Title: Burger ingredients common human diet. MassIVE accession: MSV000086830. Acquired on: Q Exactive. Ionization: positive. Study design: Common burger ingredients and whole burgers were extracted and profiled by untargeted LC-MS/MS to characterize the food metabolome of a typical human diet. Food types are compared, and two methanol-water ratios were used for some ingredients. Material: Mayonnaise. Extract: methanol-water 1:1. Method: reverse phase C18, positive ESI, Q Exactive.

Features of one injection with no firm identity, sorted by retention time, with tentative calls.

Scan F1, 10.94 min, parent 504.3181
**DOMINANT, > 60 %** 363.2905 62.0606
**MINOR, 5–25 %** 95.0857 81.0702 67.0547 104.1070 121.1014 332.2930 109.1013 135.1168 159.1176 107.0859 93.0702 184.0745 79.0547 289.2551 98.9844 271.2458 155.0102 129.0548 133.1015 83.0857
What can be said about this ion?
Unassigned.

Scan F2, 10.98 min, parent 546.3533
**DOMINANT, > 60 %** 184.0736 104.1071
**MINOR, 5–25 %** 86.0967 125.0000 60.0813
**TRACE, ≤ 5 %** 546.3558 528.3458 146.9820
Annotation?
A weak lead: LPC 20:3, C28H52NO7P, [M+H]+.
Peaks: m/z 546.3558 C28H53NO7P+ (precursor); m/z 184.0736 C5H15NO4P+; m/z 125.0000 C2H6O4P+; m/z 104.1071 C5H14NO+; m/z 86.0967 C5H12N+; m/z 60.0813 C3H10N+

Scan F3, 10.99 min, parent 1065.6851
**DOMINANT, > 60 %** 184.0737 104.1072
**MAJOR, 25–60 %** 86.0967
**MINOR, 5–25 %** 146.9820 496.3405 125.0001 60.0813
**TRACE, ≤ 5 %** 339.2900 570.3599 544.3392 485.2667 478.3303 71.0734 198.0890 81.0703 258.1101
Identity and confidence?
Probably LPC 18:1, C26H52NO7P, as [2M+Na]+. Another ion of the same compound would help confirm this.
Peaks: m/z 146.9820 C2H5NaO4P+; m/z 104.1072 C5H14NO+; m/z 86.0967 C5H12N+; m/z 60.0813 C3H10N+

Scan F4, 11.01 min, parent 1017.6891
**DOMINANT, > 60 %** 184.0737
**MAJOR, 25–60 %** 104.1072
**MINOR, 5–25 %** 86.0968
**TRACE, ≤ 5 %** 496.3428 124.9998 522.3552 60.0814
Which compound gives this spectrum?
Unassigned.

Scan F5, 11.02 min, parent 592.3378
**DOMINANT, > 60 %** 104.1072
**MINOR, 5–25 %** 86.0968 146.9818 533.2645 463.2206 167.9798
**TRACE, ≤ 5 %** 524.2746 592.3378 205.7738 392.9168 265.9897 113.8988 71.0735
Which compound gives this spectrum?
A weak lead: LPC 22:5, C30H52NO7P, [M+Na]+.
Peaks: m/z 592.3378 C30H52NNaO7P+ (precursor); m/z 533.2645 C27H43NaO7P+ (loss of C3H9N); m/z 146.9818 C2H5NaO4P+; m/z 104.1072 C5H14NO+; m/z 86.0968 C5H12N+

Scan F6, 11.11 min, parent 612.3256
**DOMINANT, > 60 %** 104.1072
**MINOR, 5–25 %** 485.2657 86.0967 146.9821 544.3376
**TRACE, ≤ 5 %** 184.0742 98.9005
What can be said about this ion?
Not annotated.

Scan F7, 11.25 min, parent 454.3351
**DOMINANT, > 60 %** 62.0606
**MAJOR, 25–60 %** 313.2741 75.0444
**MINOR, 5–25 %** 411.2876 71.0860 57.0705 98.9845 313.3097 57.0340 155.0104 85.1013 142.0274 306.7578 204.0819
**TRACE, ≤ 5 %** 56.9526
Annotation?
Formula candidates: C26H48NO3S+, score 0.29.

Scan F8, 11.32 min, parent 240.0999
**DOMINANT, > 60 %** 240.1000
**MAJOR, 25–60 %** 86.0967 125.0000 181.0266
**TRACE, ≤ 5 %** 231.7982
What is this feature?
[M]+ of C8H19NO5P; a weak lead is C[N+](C)(C)CCOP(=O)(O)OCCC=O or something close to it. Class: Organic phosphoric acids and derivatives.
Peaks: m/z 240.1000 C8H19NO5P+ (precursor); m/z 181.0266 C5H10O5P+ (loss of C3H9N); m/z 125.0000 C2H6O4P+; m/z 86.0967 C5H12N+
Chance of each structure: Glycero-3-phosphocholine, C[N+](C)(C)CCOP(=O)([O-])OCC(O)CO as [M+H-H2O]+, p=30%; C[N+](C)(C)CCOP(=O)(O)OCCC=O as [M]+, p=21%; C[N+](C)(C)CCOP(=O)([O-])OCC1CO1 as [M+H]+, p=6%; 2-oxopropyl 2-(trimethylazaniumyl)ethyl phosphate, CC(=O)COP(=O)([O-])OCC[N+](C)(C)C as [M]+, p=6%; other, p=37%

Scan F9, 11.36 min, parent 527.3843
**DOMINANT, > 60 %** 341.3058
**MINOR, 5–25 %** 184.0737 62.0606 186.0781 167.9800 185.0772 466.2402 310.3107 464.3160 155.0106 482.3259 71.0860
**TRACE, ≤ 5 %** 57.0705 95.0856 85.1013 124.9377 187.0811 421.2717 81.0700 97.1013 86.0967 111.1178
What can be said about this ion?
Unassigned.

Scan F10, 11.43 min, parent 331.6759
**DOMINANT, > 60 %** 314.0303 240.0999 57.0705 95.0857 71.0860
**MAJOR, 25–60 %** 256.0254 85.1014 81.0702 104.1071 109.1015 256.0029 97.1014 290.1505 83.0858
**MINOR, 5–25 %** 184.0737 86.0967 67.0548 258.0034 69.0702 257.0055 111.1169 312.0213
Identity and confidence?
Not annotated.

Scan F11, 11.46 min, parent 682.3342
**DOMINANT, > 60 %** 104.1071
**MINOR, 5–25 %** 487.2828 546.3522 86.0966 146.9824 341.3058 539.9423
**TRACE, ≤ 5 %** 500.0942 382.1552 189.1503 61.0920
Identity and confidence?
Formula candidates: C32H54NNaO11P+, score 0.20.

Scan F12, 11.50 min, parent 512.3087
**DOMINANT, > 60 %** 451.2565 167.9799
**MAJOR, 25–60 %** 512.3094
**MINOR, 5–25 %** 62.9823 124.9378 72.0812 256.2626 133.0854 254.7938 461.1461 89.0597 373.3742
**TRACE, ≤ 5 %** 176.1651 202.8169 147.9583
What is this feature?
Unknown.

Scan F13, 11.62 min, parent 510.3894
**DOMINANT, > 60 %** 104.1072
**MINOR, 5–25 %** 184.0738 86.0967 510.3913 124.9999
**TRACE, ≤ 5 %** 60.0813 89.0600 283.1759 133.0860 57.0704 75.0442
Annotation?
Probably LPC O-18:0, C26H56NO6P, as [M+H]+.
Peaks: m/z 510.3913 C26H57NO6P+ (precursor); m/z 184.0738 C5H15NO4P+; m/z 124.9999 C2H6O4P+; m/z 104.1072 C5H14NO+; m/z 86.0967 C5H12N+

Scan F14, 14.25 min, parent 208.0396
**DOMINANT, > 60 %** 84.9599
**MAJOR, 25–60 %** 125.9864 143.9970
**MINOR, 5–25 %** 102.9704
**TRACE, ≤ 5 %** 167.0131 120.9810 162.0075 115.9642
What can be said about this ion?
Reads as calcium adduct ion (CaC7H10N3O2+).
